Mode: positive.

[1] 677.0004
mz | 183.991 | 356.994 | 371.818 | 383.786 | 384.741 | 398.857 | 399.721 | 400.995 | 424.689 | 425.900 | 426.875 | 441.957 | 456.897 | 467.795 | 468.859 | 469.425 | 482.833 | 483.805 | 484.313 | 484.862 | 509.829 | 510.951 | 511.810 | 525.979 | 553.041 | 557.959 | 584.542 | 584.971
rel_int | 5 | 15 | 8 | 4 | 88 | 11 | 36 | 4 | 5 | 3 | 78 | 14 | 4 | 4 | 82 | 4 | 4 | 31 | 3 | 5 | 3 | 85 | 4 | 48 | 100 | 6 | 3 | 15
Likely inorganic or metal-containing ion. Estimated probability 0.65. tR 21.6 min.

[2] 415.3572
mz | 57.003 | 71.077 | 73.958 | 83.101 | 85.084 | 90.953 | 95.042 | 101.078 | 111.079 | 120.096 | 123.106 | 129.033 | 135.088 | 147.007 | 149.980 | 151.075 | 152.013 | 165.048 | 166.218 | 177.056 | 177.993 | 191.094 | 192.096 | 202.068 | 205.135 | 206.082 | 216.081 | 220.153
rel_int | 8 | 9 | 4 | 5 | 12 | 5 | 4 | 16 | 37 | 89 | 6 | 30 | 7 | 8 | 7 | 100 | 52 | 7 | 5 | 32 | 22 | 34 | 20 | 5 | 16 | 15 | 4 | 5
Composition C28H47O2+; not identified further. A better scan would help confirm this. Much of the strong signal is not assigned to this ion. tR 21.6 min.

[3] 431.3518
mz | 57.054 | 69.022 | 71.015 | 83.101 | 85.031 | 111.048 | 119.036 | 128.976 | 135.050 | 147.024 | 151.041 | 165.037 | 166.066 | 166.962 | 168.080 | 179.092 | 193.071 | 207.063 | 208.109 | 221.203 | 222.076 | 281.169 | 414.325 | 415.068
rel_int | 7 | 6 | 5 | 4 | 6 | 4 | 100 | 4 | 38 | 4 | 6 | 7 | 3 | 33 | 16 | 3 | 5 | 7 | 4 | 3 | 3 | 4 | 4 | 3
Composition C28H47O3+; not identified further. A better scan would help confirm this. Much of the strong signal is not assigned to this ion. tR 21.6 min.

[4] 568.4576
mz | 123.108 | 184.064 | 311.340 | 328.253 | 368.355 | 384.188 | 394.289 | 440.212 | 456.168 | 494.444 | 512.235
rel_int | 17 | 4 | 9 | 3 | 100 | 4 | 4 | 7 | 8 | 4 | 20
Composition C33H62NO6+; not identified further. A better scan would help confirm this. tR 21.6 min.

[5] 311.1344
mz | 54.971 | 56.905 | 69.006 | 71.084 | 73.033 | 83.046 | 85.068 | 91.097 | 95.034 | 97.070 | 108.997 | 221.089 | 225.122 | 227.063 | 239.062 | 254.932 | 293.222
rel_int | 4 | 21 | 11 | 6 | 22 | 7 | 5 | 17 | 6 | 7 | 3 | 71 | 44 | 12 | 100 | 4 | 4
Likely siloxane background ion. A better scan would help confirm this. Estimated probability 0.93. tR 21.6 min.

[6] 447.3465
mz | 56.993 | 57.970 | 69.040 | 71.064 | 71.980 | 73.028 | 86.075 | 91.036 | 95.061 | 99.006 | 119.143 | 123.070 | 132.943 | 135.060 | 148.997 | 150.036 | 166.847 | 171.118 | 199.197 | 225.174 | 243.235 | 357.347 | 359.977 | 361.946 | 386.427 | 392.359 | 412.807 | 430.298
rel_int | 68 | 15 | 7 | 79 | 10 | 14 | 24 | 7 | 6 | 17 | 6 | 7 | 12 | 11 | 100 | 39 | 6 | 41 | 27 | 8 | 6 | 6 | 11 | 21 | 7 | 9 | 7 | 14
Best ion formula, uncertain: C28H47O4+. A better scan would help confirm this. Much of the strong signal is not assigned to this ion. tR 21.6 min.

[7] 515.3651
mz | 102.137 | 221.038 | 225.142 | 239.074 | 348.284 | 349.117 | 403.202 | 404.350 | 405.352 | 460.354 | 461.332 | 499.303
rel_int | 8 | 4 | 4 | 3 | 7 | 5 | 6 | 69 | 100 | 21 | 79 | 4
Composition C32H52O3P+; not identified further. A better scan would help confirm this. tR 21.6 min.

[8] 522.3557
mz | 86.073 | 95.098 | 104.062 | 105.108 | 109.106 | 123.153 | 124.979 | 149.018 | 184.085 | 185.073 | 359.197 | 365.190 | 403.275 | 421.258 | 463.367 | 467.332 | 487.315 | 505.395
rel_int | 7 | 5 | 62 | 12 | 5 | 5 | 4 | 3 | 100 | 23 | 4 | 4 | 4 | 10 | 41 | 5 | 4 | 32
ann | - | - | - | - | - | - | - | - | - | - | - | - | - | - | - | - | C26H48O6P+ | -
Best ion formula, uncertain: C26H53NO7P+. Likely class: Glycerophospholipids. Estimated probability 0.54. tR 21.6 min.

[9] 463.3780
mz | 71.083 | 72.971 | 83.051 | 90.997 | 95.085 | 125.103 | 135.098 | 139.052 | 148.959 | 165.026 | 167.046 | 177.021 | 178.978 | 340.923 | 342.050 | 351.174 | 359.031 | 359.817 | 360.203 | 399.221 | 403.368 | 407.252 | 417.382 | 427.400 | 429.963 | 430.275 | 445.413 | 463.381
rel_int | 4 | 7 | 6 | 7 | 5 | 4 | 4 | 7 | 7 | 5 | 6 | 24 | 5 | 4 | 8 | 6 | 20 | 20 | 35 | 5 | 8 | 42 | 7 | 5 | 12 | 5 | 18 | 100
Mass differences fit HCl to 427.400. tR 21.6 min.

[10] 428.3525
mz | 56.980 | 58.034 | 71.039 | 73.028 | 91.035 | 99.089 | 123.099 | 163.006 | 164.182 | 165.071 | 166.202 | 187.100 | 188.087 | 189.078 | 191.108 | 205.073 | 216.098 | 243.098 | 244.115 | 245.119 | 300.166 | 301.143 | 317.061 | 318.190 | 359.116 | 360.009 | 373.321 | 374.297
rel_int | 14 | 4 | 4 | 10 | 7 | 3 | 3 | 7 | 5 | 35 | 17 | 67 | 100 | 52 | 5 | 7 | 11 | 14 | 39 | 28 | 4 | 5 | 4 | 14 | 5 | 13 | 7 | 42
Composition C28H46NO2+; not identified further. A better scan would help confirm this. Much of the strong signal is not assigned to this ion. tR 21.6 min.

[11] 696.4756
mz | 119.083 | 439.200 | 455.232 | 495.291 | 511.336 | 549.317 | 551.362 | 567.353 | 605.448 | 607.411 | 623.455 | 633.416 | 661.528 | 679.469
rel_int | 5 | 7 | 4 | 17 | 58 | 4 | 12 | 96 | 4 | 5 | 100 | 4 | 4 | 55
Best ion formula, uncertain: C42H67NO5P+. Another ion of the same compound would help confirm this. tR 21.6 min.

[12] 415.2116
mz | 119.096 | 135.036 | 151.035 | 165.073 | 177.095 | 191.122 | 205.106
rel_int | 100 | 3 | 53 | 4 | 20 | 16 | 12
Best ion formula, uncertain: C24H31O6+. Much of the strong signal is not assigned to this ion. tR 21.6 min.

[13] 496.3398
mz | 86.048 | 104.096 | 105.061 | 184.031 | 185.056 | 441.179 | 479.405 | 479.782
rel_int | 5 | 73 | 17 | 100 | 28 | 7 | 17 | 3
Best ion formula, uncertain: C24H51NO7P+. tR 21.6 min.

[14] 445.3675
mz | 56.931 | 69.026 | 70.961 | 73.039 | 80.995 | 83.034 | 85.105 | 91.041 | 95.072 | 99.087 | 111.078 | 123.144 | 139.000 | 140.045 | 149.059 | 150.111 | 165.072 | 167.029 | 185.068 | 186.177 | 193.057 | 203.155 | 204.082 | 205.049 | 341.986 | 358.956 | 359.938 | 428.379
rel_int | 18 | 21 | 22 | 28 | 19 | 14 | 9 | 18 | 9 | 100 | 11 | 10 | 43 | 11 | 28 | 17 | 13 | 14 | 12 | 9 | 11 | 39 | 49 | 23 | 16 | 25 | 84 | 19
Unassigned. tR 21.6 min.

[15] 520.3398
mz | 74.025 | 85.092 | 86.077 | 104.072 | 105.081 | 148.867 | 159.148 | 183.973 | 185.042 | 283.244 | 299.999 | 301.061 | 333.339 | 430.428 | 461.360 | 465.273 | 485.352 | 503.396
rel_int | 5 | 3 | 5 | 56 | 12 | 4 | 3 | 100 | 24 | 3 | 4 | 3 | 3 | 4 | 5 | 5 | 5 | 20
Composition C26H51NO7P+; not identified further. A better scan would help confirm this. Much of the strong signal is not assigned to this ion. tR 21.6 min.

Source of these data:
Source: Homo sapiens
Instrument: Orbitrap Eclipse
Study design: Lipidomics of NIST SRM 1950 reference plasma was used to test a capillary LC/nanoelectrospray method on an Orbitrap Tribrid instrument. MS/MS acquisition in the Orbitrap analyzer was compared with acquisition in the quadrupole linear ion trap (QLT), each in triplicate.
Method: MS/MS in quadrupole linear ion trap
Material: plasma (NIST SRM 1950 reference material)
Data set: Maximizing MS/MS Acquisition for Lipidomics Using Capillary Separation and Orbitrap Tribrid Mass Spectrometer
Keywords: lipidomics, nanoLC, tribrid instrument
Accession: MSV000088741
